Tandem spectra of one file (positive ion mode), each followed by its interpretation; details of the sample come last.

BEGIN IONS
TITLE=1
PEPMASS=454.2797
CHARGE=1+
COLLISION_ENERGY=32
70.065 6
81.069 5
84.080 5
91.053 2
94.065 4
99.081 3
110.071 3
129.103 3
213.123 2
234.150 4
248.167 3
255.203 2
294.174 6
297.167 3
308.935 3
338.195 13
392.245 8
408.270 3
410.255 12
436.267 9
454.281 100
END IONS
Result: Best ion formula, uncertain: C24H40NO7+. RT 466 s.

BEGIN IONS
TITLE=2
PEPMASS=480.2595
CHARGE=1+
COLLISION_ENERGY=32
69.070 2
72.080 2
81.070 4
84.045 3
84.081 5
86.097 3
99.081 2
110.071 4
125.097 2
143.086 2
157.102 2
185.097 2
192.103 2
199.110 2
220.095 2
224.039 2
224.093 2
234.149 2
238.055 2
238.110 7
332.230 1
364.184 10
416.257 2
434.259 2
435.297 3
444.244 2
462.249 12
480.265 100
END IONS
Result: Mass differences fit H2O to 462.249. Fragments with one fitting formula: 143.086 C11H11+, 110.071 C5H8N3+, 99.081 C6H11O+, 86.097 C5H12N+, 84.081 C5H10N+, 84.045 C4H6NO+, 81.070 C6H9+, 69.070 C5H9+. No confident formula. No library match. The spectrum may be mixed. RT 464 s.

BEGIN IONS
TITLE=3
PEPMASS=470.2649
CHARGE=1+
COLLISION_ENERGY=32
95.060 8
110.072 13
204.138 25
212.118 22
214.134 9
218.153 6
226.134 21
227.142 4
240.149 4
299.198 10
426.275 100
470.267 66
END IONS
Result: Best ion formula, uncertain: C26H36N3O5+. RT 463 s.
Assigned peaks: 470.267 C26H36N3O5+ precursor; 426.275 C25H36N3O3+; 299.198 C18H25N3O+•; 240.149 C15H18N3+; 226.134 C14H16N3+; 218.153 C14H20NO+; 214.134 C13H16N3+; 212.118 C13H14N3+; 204.138 C13H18NO+; 110.072 C5H8N3+; 95.060 C5H7N2+

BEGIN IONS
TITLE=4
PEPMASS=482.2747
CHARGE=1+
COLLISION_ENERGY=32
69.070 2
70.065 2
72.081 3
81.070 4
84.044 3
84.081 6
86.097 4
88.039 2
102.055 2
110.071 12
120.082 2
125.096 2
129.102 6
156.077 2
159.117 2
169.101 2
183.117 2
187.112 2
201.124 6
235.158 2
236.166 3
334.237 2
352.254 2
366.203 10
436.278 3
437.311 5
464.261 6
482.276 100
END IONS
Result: Likely formula C25H39NO8 ([M+H]+, ion C25H40NO8+). A better scan would help confirm this. RT 465 s.
Assigned peaks: 482.276 C25H40NO8+ precursor; 366.203 C20H30O6+•; 334.237 C20H32NO3+; 236.166 C14H22NO2+; 187.112 C13H15O+; 183.117 C14H15+; 169.101 C13H13+; 159.117 C12H15+; 125.096 C8H13O+; 120.082 C8H10N+; 102.055 C4H8NO2+; 88.039 C3H6NO2+; 86.097 C5H12N+; 84.081 C5H10N+; 84.044 C4H6NO+; 81.070 C6H9+; 72.081 C4H10N+; 70.065 C4H8N+; 69.070 C5H9+

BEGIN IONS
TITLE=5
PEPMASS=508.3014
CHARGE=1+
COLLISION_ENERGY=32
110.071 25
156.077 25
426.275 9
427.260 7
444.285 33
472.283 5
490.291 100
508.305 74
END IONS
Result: Likely formula C26H41N3O7 ([M+H]+, ion C26H42N3O7+). RT 466 s.
Assigned peaks: 508.305 C26H42N3O7+ precursor; 490.291 C26H40N3O6+; 472.283 C26H38N3O5+; 444.285 C25H38N3O4+; 427.260 C25H35N2O4+; 426.275 C25H36N3O3+; 156.077 C6H10N3O2+; 110.071 C5H8N3+

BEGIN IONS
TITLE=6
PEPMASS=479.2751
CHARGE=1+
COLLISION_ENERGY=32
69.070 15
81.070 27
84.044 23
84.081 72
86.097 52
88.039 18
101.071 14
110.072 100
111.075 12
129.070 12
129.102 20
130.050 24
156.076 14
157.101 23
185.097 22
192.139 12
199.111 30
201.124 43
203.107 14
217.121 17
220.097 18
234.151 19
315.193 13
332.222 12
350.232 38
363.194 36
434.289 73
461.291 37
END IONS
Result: Best ion formula, uncertain: C25H39N2O7+. This ion alone may not settle the call. RT 465 s.
Assigned peaks: 350.232 C20H32NO4+; 332.222 C20H30NO3+; 220.097 C12H14NO3+; 203.107 C13H15O2+; 201.124 C9H17N2O3+; 192.139 C12H18NO+; 185.097 C13H13O+; 157.101 C12H13+; 130.050 C5H8NO3+; 129.102 C6H13N2O+; 129.070 C10H9+; 101.071 C4H9N2O+; 88.039 C3H6NO2+; 86.097 C5H12N+; 84.081 C5H10N+; 84.044 C4H6NO+; 81.070 C6H9+; 69.070 C5H9+

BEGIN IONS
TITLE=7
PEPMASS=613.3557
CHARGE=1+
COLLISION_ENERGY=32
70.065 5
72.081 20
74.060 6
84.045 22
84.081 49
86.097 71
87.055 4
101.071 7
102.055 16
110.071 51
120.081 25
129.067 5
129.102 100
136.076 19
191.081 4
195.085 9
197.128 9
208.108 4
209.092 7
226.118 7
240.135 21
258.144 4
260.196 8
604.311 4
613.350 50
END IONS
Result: Likely formula C28H48N6O9 ([M+H]+, ion C28H49N6O9+). The spectrum may be mixed. RT 466 s.
Assigned peaks: 613.350 C28H49N6O9+ precursor; 240.135 C11H18N3O3+; 226.118 C10H16N3O3+; 209.092 C10H13N2O3+; 208.108 C10H14N3O2+; 197.128 C10H17N2O2+; 136.076 C8H10NO+; 129.102 C6H13N2O+; 129.067 C5H9N2O2+; 120.081 C8H10N+; 110.071 C5H8N3+; 102.055 C4H8NO2+; 101.071 C4H9N2O+; 87.055 C3H7N2O+; 86.097 C5H12N+; 84.081 C5H10N+; 84.045 C4H6NO+; 74.060 C3H8NO+; 72.081 C4H10N+; 70.065 C4H8N+

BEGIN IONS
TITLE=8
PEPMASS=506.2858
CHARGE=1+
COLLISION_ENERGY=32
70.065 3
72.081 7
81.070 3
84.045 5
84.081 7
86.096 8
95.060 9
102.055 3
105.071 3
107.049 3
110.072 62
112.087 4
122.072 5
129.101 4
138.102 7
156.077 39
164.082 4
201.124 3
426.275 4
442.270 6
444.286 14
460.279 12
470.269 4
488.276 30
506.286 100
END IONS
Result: Likely formula C26H39N3O7 ([M+H]+, ion C26H40N3O7+). The spectrum may be mixed. RT 462 s.
Assigned peaks: 506.286 C26H40N3O7+ precursor; 488.276 C26H38N3O6+; 444.286 C25H38N3O4+; 442.270 C25H36N3O4+; 426.275 C25H36N3O3+; 201.124 C9H17N2O3+; 164.082 C8H10N3O+; 156.077 C6H10N3O2+; 138.102 C7H12N3+; 122.072 C6H8N3+; 112.087 C5H10N3+; 110.072 C5H8N3+; 107.049 C7H7O+; 105.071 C8H9+; 102.055 C4H8NO2+; 95.060 C5H7N2+; 86.096 C5H12N+; 84.081 C5H10N+; 84.045 C4H6NO+; 81.070 C6H9+; 72.081 C4H10N+; 70.065 C4H8N+

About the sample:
Species: Homo sapiens
Mass spectrometer: Thermo Q Exactive HF-X Orbitrap
Clinical group: normal semen quality
Material: seminal plasma
Birth outcome: Live birth
Sample: seminal quality: NSQ; chromatography: Reversed phase; Acquity UPLC HSS T3 C18 (100 x 2.1mm, 1.8um)
Study: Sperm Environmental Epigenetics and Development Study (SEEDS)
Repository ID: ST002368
